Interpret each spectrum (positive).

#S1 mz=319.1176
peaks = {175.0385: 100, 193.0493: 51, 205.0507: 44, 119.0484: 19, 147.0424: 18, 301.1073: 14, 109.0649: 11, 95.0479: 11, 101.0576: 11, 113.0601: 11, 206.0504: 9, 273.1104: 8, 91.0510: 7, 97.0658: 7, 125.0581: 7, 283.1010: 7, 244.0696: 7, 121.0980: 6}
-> Ion formula probably C17H19O6+. A better scan would help confirm this. (p = 0.85). Elutes at 3.7 min.
Chance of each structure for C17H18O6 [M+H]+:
- 0.10 COCCOC(=O)c1c(C)oc2ccc(OC(=O)C3CC3)cc12
- 0.90 none of these

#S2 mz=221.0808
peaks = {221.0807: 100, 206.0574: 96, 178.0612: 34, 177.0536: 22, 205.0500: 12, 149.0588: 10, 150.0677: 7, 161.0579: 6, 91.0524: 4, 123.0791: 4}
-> Fragments: 205.0500 C11H9O4+, 177.0536 C10H9O3+. [M+H]+ of C12H12O4; probably Eugenitin, COc1cc2oc(C)cc(=O)c2c(O)c1C or a near isomer. Likely class: Benzopyrans. (p = 0.77). Elutes at 4.4 min.
Chance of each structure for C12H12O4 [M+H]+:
- 0.36 Eugenitin, COc1cc2oc(C)cc(=O)c2c(O)c1C
- 0.06 2,6-dimethyl-5-methoxyl-7-hydroxylchromone, COc1c(C)c(O)cc2oc(C)cc(=O)c12
- 0.04 Isoeugenitin, COc1cc(O)c2c(=O)cc(C)oc2c1C
- 0.54 none of these

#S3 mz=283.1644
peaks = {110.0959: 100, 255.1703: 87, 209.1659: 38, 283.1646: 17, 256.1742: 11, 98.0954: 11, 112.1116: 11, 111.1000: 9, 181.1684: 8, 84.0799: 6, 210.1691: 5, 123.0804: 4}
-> Fragment formulas: 255.1703 C13H23N2O3+, 112.1116 C7H14N+, 110.0959 C7H12N+, 98.0954 C6H12N+. Ion C14H23N2O4+, likely [M+H]+ of C14H22N2O4; structure open. Likely class: Carboxylic acids and derivatives. (p = 0.83). Elutes at 3.6 min.

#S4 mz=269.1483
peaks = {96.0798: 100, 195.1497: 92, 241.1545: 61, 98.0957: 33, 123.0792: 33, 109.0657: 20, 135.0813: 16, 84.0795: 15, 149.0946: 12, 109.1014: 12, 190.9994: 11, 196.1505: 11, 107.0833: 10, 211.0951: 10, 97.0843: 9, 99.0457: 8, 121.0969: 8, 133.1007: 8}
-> Fragments with one fitting formula: 133.1007 C10H13+, 121.0969 C4H13N2O2+, 109.1014 C8H13+, 98.0957 C6H12N+. Elutes at 3.5 min.

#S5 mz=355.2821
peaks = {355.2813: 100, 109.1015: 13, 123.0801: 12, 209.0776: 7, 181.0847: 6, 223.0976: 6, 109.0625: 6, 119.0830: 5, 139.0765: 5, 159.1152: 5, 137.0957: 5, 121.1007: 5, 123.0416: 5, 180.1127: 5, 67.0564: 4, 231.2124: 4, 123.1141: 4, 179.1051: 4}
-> Fragments with one fitting formula: 137.0957 C9H13O+, 121.1007 C9H13+, 109.1015 C8H13+. Elutes at 5.6 min.

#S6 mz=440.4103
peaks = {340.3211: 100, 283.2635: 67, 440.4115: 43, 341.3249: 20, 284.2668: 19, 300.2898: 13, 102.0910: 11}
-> Ion formula probably C27H54NO3+. A better scan would help confirm this. (p = 0.81). Elutes at 5.2 min.

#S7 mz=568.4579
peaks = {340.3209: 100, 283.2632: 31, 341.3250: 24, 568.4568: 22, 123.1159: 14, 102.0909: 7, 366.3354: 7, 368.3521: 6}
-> Ion C33H62NO6+, likely [M+H]+ of C33H61NO6; structure open. A better scan would help confirm this. (p = 0.78). Elutes at 5.7 min.
Chance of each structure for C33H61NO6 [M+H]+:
- 0.15 CCCCCCCCCCCCCCCCCC(=O)OCCN1C(C)(C)CC(OC(=O)CCC(=O)O)CC1(C)C (in silico)
- 0.85 none of these

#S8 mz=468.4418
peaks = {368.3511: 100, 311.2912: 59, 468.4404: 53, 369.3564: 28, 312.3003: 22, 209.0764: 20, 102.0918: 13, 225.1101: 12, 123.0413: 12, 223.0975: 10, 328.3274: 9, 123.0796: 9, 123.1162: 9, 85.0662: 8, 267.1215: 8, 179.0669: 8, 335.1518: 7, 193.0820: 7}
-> Main product ions: 368.3511 C23H46NO2+, 123.1162 C9H15+, 102.0918 C5H12NO+. Ion formula probably C29H58NO3+. Elutes at 5.6 min.

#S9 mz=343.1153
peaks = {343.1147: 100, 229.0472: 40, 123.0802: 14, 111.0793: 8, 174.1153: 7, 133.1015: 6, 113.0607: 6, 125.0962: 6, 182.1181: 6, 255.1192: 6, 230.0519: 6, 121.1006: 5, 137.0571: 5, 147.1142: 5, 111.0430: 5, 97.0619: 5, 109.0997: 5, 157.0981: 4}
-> Fragments: 229.0472 C11H10NaO4+, 133.1015 C10H13+, 111.0793 C7H11O+. Tentatively mycophenolic acid, COc1c(C)c2c(c(O)c1CC=C(C)CCC(=O)O)C(=O)OC2 (C17H20O6, [M+Na]+). Likely class: Isocoumarans. (p = 0.56). Elutes at 4.0 min.
Chance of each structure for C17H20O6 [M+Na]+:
- 0.56 mycophenolic acid, COc1c(C)c2c(c(O)c1CC=C(C)CCC(=O)O)C(=O)OC2
- 0.08 COc1c(C)c2c(c(O)c1CC=CCCCC(=O)O)C(=O)OC2
- 0.07 CC(=CCc1c(O)c2c(c(C)c1CO)COC2=O)CCC(=O)O
- 0.06 COc1c(C)c2c(c(O)c1CCC(C)=CCC(=O)O)C(=O)OC2
- 0.03 COc1c(C)c2c(c(O)c1CC=C(C)CCC(=O)O)C(=O)CO2
- 0.20 none of these

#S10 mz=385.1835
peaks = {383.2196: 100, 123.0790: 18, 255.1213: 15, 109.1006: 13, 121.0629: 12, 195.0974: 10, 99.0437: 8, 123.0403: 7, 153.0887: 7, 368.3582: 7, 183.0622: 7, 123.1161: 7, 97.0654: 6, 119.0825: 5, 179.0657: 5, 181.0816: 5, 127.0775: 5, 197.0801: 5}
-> Ion formula probably C17H30NaO8+. The call may need more than this one scan. Elutes at 5.5 min.

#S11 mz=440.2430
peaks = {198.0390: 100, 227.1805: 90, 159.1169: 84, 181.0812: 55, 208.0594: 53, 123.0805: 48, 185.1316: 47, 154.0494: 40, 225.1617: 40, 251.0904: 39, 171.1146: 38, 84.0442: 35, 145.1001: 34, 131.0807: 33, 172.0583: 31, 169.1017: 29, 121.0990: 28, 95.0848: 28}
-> Fragments: 208.0594 C10H10NO4+, 198.0390 C8H8NO5+, 185.1316 C14H17+, 159.1169 C12H15+. Ion formula probably C26H34NO5+. (p = 0.78). Elutes at 5.7 min.

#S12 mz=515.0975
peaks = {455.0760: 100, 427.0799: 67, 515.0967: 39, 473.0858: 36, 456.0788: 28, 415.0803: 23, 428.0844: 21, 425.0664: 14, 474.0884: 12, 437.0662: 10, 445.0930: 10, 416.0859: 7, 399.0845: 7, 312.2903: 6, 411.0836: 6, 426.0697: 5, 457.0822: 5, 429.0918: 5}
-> Fragment formulas: 455.0760 C26H15O8+, 427.0799 C25H15O7+. Ion C28H19O10+, likely [M+H]+ of C28H18O10; structure open. (p = 0.87). Elutes at 5.0 min.
Chance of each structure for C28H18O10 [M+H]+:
- 0.06 CC(=O)OC1C2C(=O)c3c(C)cc(O)c4c3C1(COC4=O)C1=C2c2c(C)cc(O)c3c(=O)occ(c23)C1=O (in silico)
- 0.05 CC(=O)OC1C2C(=O)c3c(C)cc(O)c4c3C1(COC4=O)c1c2c2c(C)cc(=O)c3coc(O)c(c1=O)c23 (in silico)
- 0.89 none of these

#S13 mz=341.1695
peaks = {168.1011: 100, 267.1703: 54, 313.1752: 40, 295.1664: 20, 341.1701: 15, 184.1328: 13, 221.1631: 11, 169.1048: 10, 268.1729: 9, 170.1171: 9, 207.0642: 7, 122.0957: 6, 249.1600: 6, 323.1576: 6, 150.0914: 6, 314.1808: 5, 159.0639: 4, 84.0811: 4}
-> Assigned ions: 267.1703 C14H23N2O3+, 168.1011 C9H14NO2+. Ion C16H25N2O6+, likely [M+H]+ of C16H24N2O6; structure open. (p = 0.84). Elutes at 3.6 min.

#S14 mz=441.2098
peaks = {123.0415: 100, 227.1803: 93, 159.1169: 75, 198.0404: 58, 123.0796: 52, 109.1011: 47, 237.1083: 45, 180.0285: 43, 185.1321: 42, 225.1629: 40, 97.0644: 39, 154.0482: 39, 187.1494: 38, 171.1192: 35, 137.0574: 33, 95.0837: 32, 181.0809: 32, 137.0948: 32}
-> Ion formula probably C22H33O9+. A better scan would help confirm this. Elutes at 5.9 min.

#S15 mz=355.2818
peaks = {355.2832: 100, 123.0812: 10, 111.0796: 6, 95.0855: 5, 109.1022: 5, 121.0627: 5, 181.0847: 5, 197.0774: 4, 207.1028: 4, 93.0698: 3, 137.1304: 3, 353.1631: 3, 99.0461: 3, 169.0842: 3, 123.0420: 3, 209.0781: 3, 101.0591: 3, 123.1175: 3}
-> Fragments with one fitting formula: 101.0591 C5H9O2+, 95.0855 C7H11+, 93.0698 C7H9+. Elutes at 5.7 min.

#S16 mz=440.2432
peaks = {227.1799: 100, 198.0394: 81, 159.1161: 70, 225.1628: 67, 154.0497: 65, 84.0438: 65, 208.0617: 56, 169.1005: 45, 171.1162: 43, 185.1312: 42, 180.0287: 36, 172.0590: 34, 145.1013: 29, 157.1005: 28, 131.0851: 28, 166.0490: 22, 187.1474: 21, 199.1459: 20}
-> Main product ions: 198.0394 C8H8NO5+, 159.1161 C12H15+. Ion formula probably C26H34NO5+. (p = 0.78). Elutes at 5.6 min.

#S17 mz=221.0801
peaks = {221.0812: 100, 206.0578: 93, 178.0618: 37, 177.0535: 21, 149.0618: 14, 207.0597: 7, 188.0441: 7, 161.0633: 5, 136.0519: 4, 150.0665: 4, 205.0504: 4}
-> Ion C12H13O4+, likely [M+H]+ of C12H12O4; structure open. A better scan would help confirm this. (p = 0.81). Elutes at 4.1 min.

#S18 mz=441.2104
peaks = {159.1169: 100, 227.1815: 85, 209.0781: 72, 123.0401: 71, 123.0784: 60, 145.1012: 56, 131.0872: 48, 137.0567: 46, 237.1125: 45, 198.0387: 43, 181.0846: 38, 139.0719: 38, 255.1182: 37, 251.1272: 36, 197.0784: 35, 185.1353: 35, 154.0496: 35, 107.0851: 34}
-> Ion formula probably C22H33O9+. A better scan would help confirm this. Elutes at 6.0 min.

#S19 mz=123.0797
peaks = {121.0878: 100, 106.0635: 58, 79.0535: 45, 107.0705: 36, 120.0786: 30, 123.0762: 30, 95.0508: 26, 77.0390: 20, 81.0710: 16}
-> Ion C8H11O+, likely [M+H]+ of C8H10O; structure open. Elutes at 6.0 min.

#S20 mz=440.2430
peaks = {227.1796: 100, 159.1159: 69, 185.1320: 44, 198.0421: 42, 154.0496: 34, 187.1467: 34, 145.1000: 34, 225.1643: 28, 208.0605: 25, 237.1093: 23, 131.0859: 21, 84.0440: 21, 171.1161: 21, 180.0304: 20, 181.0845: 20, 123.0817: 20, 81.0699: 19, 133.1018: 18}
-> Fragments: 227.1796 C17H23+, 159.1159 C12H15+. Ion formula probably C26H34NO5+. (p = 0.78). Elutes at 5.7 min.

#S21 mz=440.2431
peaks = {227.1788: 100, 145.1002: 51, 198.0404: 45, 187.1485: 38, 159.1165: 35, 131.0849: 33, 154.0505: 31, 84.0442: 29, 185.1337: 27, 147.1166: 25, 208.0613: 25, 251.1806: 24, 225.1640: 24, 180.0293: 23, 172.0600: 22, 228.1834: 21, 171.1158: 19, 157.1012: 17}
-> Fragments: 227.1788 C17H23+, 187.1485 C14H19+, 159.1165 C12H15+, 145.1002 C11H13+. Ion formula probably C26H34NO5+. (p = 0.78). Elutes at 5.7 min.

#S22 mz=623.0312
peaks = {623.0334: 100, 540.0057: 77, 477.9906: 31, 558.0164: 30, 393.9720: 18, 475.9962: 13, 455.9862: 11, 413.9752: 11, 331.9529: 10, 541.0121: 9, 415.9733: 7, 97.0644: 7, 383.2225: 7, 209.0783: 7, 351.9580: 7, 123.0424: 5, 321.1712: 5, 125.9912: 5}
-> Fragments with one fitting formula: 97.0644 C6H9O+. Elutes at 5.5 min.

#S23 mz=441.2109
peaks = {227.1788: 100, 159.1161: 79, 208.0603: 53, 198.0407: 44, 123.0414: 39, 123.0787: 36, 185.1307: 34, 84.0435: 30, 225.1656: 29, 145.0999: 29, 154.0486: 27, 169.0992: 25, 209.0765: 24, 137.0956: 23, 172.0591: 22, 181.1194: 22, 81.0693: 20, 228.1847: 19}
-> Fragments with one fitting formula: 159.1161 C12H15+, 137.0956 C9H13O+, 81.0693 C6H9+. Elutes at 5.6 min.

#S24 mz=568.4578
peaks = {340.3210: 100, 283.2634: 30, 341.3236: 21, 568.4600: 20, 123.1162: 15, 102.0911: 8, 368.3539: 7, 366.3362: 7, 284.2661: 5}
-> Ion C33H62NO6+, likely [M+H]+ of C33H61NO6; structure open. A better scan would help confirm this. (p = 0.79). Elutes at 5.7 min.
Chance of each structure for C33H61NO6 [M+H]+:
- 0.15 CCCCCCCCCCCCCCCCCC(=O)OCCN1C(C)(C)CC(OC(=O)CCC(=O)O)CC1(C)C (in silico)
- 0.85 none of these

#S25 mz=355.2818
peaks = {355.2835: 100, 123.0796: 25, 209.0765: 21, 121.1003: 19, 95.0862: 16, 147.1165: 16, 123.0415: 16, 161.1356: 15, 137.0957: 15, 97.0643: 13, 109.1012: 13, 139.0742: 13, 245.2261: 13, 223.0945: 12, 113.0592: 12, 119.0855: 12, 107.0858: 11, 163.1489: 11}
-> Fragments with one fitting formula: 147.1165 C11H15+, 137.0957 C9H13O+, 121.1003 C9H13+, 119.0855 C9H11+, 113.0592 C6H9O2+, 109.1012 C8H13+, 97.0643 C6H9O+. Elutes at 5.8 min.

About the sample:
Organism: Setophaeosphaeria citricola
Instrument: impact HD
Preparation in this study: Fungi grown on Cheerios-based solid medium, extracted, and analysed by LC-MS/MS on a Bruker impact HD QTOF.
Run details: material: fungal culture extract; medium: Cheerios-based medium
Project: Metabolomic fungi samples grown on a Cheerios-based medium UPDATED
